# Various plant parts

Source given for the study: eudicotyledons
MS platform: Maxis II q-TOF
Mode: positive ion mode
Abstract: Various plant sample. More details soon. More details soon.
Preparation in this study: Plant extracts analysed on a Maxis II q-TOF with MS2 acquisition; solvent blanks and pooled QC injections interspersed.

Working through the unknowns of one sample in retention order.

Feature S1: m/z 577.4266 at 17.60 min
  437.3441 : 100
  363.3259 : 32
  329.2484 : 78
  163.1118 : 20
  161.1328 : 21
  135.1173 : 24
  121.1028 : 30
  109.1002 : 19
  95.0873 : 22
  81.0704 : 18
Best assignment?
Small ions: 81.0704 C6H9+. Formula: undetermined. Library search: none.

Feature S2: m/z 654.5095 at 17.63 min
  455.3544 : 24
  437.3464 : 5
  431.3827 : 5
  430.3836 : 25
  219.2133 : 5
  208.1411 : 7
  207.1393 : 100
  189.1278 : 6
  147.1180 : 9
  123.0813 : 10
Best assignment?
Best ion formula, uncertain: C41H68NO5+. (p = 0.79).
Chance of each structure for C41H64O5 [M+NH4]+: CC(C)CCCC(C)C1CCC2C3CC=C4CC(OC(=O)OC5CCC6(C)CC7C=CC6(OO7)C5(C)C)CCC4(C)C3CCC12C: 38%; not listed: 62%

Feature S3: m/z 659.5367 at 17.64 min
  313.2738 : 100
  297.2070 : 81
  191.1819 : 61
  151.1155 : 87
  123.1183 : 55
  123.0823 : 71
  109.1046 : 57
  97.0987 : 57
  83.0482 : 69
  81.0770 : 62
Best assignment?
Best ion formula, uncertain: C40H71N2O5+. This ion alone may not settle the call.

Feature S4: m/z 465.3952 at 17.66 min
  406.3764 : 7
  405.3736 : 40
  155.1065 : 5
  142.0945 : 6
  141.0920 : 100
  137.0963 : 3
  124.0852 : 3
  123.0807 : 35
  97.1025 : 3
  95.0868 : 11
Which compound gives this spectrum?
Losses from the precursor: C2H4O2 to 405.3736. Best ion formula, uncertain: C29H53O4+. (p = 0.80).
Chance of each structure for C29H52O4 [M+H]+: CCCCC1CCC(C(CCC(C)CC(C)(C)C)OC(=O)C2CCCC(C)C2C(=O)O)CC1: 13%; CC(CCC(OC(=O)C1CCCC(C)C1C(=O)O)C1CCC(C(C)(C)C)CC1)CC(C)(C)C: 8%; CC1CCC(C(=O)OC(CCC(C)CC(C)(C)C)C2CCC(C(C)(C)C)CC2)C(C(=O)O)C1: 8%; CCCCC1CCC(C(CCC(C)CC(C)(C)C)OC(=O)C2CCC(C)CC2C(=O)O)CC1: 7%; 2,3,6-tris(cyclohexylmethoxymethyl)oxane, C1CCC(COCC2CCC(COCC3CCCCC3)C(COCC3CCCCC3)O2)CC1: 4%; not listed: 60%

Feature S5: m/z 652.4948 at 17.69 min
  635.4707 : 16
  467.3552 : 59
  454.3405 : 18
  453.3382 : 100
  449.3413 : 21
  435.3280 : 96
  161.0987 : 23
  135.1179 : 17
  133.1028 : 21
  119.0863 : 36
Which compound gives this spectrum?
Losses from the precursor: NH3 to 635.4707. Best ion formula, uncertain: C41H66NO5+. (p = 0.81)

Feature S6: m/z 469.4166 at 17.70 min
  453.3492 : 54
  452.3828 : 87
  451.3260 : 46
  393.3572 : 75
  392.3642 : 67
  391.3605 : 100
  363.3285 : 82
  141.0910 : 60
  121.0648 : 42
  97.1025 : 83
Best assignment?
Best ion formula, uncertain: C31H53N2O+. This ion alone may not settle the call. Much of the strong signal is not assigned to this ion.

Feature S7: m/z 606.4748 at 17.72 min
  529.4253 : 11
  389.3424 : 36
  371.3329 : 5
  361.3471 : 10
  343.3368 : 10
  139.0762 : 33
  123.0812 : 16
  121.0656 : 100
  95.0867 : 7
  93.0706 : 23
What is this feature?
Small ions: 95.0867 C7H11+, 93.0706 C7H9+. Ranked ion formulas (unconfirmed): C36H64NO6+ (score 0.69, explains 94%). The first would be C36H60O6 as [M+NH4]+. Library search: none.

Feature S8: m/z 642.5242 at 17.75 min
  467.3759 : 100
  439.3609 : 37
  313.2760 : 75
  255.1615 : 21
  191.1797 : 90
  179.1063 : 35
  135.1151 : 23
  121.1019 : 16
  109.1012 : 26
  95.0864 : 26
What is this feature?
Small ions: 109.1012 C8H13+, 95.0864 C7H11+. Formula: undetermined. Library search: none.

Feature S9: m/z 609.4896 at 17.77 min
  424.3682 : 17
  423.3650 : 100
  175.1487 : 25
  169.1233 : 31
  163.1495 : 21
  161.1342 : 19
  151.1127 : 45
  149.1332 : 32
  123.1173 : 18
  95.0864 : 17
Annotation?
Best ion formula, uncertain: C40H65O4+. Likely class: Prenol lipids. (p = 0.69)

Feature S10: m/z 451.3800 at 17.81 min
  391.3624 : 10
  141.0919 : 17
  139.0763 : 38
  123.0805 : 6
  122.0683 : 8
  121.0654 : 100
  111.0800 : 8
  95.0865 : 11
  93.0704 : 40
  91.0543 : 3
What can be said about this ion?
Best ion formula, uncertain: C28H51O4+. (p = 0.68)

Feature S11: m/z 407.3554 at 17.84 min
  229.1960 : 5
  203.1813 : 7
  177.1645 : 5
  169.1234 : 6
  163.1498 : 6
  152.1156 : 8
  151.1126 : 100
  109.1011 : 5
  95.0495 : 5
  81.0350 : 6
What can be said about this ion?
Small ions: 109.1011 C8H13+. Ranked ion formulas (unconfirmed): C26H47O3+ (score 0.20, explains 75%). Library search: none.

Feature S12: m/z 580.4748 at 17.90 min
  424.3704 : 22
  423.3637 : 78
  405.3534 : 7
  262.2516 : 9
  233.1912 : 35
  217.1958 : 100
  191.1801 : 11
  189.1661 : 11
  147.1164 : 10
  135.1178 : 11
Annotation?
Best ion formula, uncertain: C38H62NO3+. This ion alone may not settle the call. (p = 0.83)

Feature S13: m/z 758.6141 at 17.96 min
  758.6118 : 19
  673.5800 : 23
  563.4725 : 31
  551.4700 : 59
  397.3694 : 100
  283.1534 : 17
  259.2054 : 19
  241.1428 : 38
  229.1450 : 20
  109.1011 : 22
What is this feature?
Small ions: 109.1011 C8H13+. Formula: undetermined. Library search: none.

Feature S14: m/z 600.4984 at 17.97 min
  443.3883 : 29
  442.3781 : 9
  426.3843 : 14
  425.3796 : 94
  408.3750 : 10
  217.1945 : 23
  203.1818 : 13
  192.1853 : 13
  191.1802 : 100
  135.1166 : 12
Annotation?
Best ion formula, uncertain: C38H66NO4+. Likely class: Prenol lipids. (p = 0.81)

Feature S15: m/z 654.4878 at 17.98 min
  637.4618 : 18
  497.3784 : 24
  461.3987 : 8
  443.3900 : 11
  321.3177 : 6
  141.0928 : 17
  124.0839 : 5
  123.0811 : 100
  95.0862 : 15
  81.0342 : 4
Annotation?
Losses from the precursor: NH3 to 637.4618. Small ions: 95.0862 C7H11+. Ranked ion formulas (unconfirmed): C44H64NO3+ (score 0.38, explains 83%). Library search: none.

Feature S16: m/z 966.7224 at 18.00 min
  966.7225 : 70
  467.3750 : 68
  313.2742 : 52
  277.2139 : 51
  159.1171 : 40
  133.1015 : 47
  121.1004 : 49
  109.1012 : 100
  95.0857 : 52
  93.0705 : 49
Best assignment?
Small ions: 109.1012 C8H13+, 95.0857 C7H11+, 93.0705 C7H9+. Formula: undetermined. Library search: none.

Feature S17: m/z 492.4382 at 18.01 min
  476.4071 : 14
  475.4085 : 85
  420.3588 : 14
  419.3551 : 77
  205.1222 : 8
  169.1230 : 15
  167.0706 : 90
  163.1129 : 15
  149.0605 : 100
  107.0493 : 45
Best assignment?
Tentatively octadecyl 3-(3-tert-butyl-4-hydroxyphenyl)propanoate, CCCCCCCCCCCCCCCCCCOC(=O)CCc1ccc(O)c(C(C)(C)C)c1 or a related isomer (C31H54O3, [M+NH4]+). Likely class: Fatty Acyls. (p = 0.66).
Chance of each structure for C31H54O3 [M+NH4]+: octadecyl 3-(3-tert-butyl-4-hydroxyphenyl)propanoate, CCCCCCCCCCCCCCCCCCOC(=O)CCc1ccc(O)c(C(C)(C)C)c1: 66%; tetradecyl 3-(3,5-ditert-butyl-4-hydroxyphenyl)propanoate, CCCCCCCCCCCCCCOC(=O)CCc1cc(C(C)(C)C)c(O)c(C(C)(C)C)c1: 4%; not listed: 30%

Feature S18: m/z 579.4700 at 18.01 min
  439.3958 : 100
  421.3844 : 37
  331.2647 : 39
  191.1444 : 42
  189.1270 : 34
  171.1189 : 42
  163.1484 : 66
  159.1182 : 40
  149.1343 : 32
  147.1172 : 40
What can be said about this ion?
Formula: undetermined. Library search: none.

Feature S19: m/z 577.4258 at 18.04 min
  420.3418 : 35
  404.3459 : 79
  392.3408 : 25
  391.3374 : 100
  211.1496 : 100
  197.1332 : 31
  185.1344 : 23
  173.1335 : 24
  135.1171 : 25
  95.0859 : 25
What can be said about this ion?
Small ions: 173.1335 C13H17+, 95.0859 C7H11+. Formula: undetermined. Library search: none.

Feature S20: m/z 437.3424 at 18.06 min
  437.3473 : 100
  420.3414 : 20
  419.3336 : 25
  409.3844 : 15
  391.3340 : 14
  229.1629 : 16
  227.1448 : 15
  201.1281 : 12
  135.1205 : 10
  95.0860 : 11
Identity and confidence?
Losses from the precursor: H2O to 419.3336. Small ions: 95.0860 C7H11+. Formula: undetermined. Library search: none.

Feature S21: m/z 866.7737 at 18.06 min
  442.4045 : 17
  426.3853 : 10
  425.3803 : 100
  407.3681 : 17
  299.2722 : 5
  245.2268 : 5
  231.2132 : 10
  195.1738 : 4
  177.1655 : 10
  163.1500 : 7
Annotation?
Best ion formula, uncertain: C60H100NO2+. This ion alone may not settle the call. (p = 0.70)

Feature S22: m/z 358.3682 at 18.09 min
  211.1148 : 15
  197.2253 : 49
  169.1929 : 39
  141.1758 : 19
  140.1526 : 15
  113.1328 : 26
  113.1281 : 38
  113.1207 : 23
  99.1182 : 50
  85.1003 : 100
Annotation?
Best ion formula, uncertain: C22H48NO2+.

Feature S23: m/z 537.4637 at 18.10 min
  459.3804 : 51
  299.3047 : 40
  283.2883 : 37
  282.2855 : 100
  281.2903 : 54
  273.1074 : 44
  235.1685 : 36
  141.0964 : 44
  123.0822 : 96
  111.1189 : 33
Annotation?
Best ion formula, uncertain: C32H61N2O4+. This ion alone may not settle the call. Much of the strong signal is not assigned to this ion.

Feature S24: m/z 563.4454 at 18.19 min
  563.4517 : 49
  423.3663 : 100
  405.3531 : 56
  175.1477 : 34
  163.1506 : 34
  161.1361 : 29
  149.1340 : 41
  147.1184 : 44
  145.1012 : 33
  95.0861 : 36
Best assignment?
Best ion formula, uncertain: C38H59O3+. (p = 0.56)

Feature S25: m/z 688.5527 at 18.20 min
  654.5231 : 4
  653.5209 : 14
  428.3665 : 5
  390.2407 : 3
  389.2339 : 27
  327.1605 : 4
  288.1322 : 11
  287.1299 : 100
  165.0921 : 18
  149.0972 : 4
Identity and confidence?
Ranked ion formulas (unconfirmed): C42H74NO6+ (score 0.65, explains 88%). The first would be C42H70O6 as [M+NH4]+. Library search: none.

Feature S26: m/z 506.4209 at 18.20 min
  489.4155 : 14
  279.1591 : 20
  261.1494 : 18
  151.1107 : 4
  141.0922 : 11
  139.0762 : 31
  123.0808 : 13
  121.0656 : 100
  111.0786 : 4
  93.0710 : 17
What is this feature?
Best ion formula, uncertain: C31H56NO4+. (p = 0.78)

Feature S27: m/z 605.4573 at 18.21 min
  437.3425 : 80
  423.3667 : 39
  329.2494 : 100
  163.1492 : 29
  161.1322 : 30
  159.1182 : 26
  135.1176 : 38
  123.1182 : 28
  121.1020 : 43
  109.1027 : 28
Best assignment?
Best ion formula, uncertain: C40H61O4+. (p = 0.81)

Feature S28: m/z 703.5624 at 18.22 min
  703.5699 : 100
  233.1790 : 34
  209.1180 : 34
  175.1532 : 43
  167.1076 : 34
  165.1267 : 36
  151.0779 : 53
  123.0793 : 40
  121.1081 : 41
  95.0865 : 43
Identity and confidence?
Composition C42H75N2O6+; not identified further. This ion alone may not settle the call. (p = 0.94)

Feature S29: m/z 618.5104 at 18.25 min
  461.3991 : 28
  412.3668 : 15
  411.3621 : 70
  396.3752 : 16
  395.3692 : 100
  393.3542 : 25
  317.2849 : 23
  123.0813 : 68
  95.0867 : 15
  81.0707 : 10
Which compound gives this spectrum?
Best ion formula, uncertain: C38H68NO5+. (p = 0.72)

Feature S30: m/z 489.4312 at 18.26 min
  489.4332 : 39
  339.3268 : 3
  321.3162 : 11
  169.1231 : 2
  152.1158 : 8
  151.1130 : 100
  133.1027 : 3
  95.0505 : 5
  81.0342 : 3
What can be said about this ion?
Best ion formula, uncertain: C32H57O3+. May be an in-source fragment. (p = 0.73)
